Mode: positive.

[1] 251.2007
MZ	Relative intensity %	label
251.2005	100	C16H27O2+ (precursor)
241.9871	57
233.1901	31
215.1793	28
95.0859	24	C7H11+ (loss of C9H16O2)
133.1015	21	C10H13+ (loss of C6H14O2)
121.1013	20	C9H13+ (loss of C7H14O2)
223.9767	20
81.0705	20	C6H9+ (loss of C10H18O2)
159.1168	19
93.0704	19	C7H9+ (loss of C9H18O2)
113.0965	18	C7H13O+ (loss of C9H14O)
97.0651	16	C6H9O+ (loss of C10H18O)
149.1326	15	C11H17+ (loss of C5H10O2)
Call: The ion is C16H27O2+. (p = 0.91). RT = 1320 s Energy setting: 25.

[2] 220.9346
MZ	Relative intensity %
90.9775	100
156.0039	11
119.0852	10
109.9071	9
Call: Likely inorganic or metal-containing ion. (p = 0.65). RT = 1317 s Energy setting: 25.

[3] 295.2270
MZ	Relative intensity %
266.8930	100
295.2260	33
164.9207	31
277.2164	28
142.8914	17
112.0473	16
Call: Ion formula probably C18H31O3+. Some main peaks are unassigned, so the spectrum may be mixed. The spectrum may be mixed. RT = 1317 s Energy setting: 25.

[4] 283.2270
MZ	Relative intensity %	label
89.0603	100
265.2156	63
95.0863	41	C7H11+ (loss of C10H20O3)
Call: Ion formula probably C17H31O3+. (p = 0.90) The spectrum may be mixed. RT = 1323 s Energy setting: 25.

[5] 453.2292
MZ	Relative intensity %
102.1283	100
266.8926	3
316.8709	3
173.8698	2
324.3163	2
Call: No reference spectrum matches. Formula: undetermined. By mass alone: 102.1283 C6H16N+. RT = 1323 s Energy setting: 25.

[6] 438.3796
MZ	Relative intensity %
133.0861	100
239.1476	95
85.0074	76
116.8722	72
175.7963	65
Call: Ion formula probably C23H52NO6+. A better scan would help confirm this. RT = 1329 s Energy setting: 25.

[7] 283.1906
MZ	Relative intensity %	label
89.0602	100
265.2164	52
133.0859	39
81.0705	30	C6H9+
102.1284	27
Call: Ion formula probably C16H27O4+. A better scan would help confirm this. (p = 0.76) The spectrum may be mixed. RT = 1321 s Energy setting: 25.

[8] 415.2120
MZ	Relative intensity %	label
119.0859	100	C9H11+
97.0708	3
162.2046	3
131.9879	3
Call: Ion formula probably C24H31O6+. (p = 0.78). RT = 1320 s Energy setting: 25.
Structure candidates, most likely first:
Schizandrin, COc1cc2c(c(OC)c1OC)-c1c(cc(OC)c(OC)c1OC)CC(C)(O)C(C)C2 as [M+H-H2O]+, p=0.30
Dimethyldibenzylidene sorbitol, Cc1ccc(C2OC3COC(c4ccc(C)c(C)c4)OC3C(C(O)CO)O2)cc1C as [M+H]+, p=0.07
CCc1ccc(C2OC3COC(c4ccc(CC)cc4)OC3C(C(O)CO)O2)cc1 as [M+H]+, p=0.03
not listed, p=0.60

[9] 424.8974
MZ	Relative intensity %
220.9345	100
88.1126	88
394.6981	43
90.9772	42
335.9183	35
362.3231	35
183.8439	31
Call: Likely inorganic or metal-containing ion. (p = 0.65) The spectrum may be mixed. RT = 1329 s Energy setting: 25.

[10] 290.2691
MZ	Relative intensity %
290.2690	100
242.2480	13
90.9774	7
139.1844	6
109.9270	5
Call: Ion formula probably C16H36NO3+. RT = 1319 s Energy setting: 25.

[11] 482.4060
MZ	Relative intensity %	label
89.0604	100
283.1761	72	C12H27O7+ (loss of C13H29N)
133.0862	63
177.1126	48
454.8509	46
290.1487	43
242.8065	42
94.8555	42
135.9837	40
Call: Tentatively CCCCCCCCCCCCCOCCOCCOCCOCCOCCOCCO or a related isomer (C25H52O7, [M+NH4]+). Class: Organooxygen compounds. (p = 0.51). RT = 1326 s Energy setting: 25.
Structure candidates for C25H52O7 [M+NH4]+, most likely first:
CCCCCCCCCCCCCOCCOCCOCCOCCOCCOCCO, p=0.30
not listed, p=0.70

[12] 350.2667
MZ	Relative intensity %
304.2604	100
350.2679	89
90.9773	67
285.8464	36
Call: Ion formula probably C19H37NNaO3+. A better scan would help confirm this. RT = 1330 s Energy setting: 25.

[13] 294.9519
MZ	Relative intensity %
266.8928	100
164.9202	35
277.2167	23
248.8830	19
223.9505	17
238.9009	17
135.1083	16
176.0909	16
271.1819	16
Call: Likely inorganic or metal-containing ion. (p = 0.80) The spectrum may be mixed. RT = 1329 s Energy setting: 25.

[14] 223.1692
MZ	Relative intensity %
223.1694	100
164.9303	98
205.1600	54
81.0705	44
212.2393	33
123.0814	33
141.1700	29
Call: Ion formula probably C14H23O2+. The spectrum may be mixed. RT = 1321 s Energy setting: 25.

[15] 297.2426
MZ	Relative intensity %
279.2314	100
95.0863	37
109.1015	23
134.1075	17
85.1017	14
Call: Likely formula C18H32O3 ([M+H]+, ion C18H33O3+). RT = 1328 s Energy setting: 25.

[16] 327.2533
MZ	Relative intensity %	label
327.2531	100	C19H35O4+ (precursor)
127.1121	69	C8H15O+
89.0603	68
274.7146	40
Call: The ion is C19H35O4+. A better scan would help confirm this. (p = 0.98). RT = 1324 s Energy setting: 25.

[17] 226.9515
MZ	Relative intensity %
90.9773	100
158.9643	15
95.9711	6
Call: Likely salt cluster ion: C3H3O6Na4+. A better scan would help confirm this. (p = 0.95). RT = 1330 s Energy setting: 25.

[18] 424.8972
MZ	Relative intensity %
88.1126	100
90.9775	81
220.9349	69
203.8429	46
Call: Likely inorganic or metal-containing ion. (p = 0.65) The spectrum may be mixed. RT = 1322 s Energy setting: 25.

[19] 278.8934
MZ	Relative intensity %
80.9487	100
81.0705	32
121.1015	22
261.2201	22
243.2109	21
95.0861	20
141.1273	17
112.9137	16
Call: Likely inorganic or metal-containing ion. A better scan would help confirm this. (p = 0.78) The spectrum may be mixed. RT = 1329 s Energy setting: 25.

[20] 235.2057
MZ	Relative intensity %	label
235.2055	100	C16H27O+ (precursor)
95.0857	61	C7H11+ (loss of C9H16O)
81.0706	57	C6H9+ (loss of C10H18O)
217.1952	56	C16H25+ (loss of H2O)
135.1161	46
161.1320	43
103.8656	42
Call: Ion formula probably C16H27O+. (p = 0.86). RT = 1328 s Energy setting: 25.
Structure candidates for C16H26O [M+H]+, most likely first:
C=C1C2CC(CC2C2CCCC(O)C2)C1(C)C, p=0.39
CCC1(O)CC2C(C)C1C1C3CCC(C3C)C21, p=0.06
2-butyl-3-prop-2-enyl-1-oxaspiro[4.5]dec-3-ene, C=CCC1=CC2(CCCCC2)OC1CCCC, p=0.05
not listed, p=0.50

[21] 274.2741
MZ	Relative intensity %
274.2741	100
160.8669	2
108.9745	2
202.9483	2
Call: Ion formula probably C16H36NO2+. RT = 1323 s Energy setting: 25.

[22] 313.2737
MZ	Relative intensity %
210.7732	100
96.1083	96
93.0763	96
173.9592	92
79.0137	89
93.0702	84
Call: The ion is C19H37O3+. A better scan would help confirm this. Some main peaks are unassigned, so the spectrum may be mixed. The spectrum may be mixed. RT = 1320 s Energy setting: 25.

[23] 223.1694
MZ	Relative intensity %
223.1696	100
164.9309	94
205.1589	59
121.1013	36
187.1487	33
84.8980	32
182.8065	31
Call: Ion formula probably C14H23O2+. The spectrum may be mixed. RT = 1329 s Energy setting: 25.

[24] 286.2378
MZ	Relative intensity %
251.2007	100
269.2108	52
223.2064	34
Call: Likely formula C16H28O3 ([M+NH4]+, ion C16H32NO3+). RT = 1331 s Energy setting: 25.

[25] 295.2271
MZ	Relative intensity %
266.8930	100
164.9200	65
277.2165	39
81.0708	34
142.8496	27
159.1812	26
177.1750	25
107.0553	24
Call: Ion formula probably C18H31O3+. Some main peaks are unassigned, so the spectrum may be mixed. The spectrum may be mixed. RT = 1325 s Energy setting: 25.

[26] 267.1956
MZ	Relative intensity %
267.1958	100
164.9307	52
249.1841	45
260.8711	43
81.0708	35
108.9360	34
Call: The ion is C16H27O3+. A better scan would help confirm this. RT = 1328 s Energy setting: 25.

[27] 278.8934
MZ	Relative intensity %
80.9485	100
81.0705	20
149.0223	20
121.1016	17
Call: Likely inorganic or metal-containing ion. A better scan would help confirm this. (p = 0.78) The spectrum may be mixed. RT = 1322 s Energy setting: 25.

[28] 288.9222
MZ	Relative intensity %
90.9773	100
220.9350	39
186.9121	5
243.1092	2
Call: Likely inorganic or metal-containing ion. (p = 0.65). RT = 1324 s Energy setting: 25.

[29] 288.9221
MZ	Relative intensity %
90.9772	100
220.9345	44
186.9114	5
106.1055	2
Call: Likely inorganic or metal-containing ion. (p = 0.65). RT = 1317 s Energy setting: 25.

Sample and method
Organism: Homo sapiens
MS platform: Thermo Q Exactive Orbitrap
Medium: DMEM with 10% fetal bovine serum
Method: positive ion mode
Extract: methanol-chloroform lipid extraction
Genotype: STBD1 knockdown (shSTBD1)
Material: renal cancer cells
Strain: RCC4
Project: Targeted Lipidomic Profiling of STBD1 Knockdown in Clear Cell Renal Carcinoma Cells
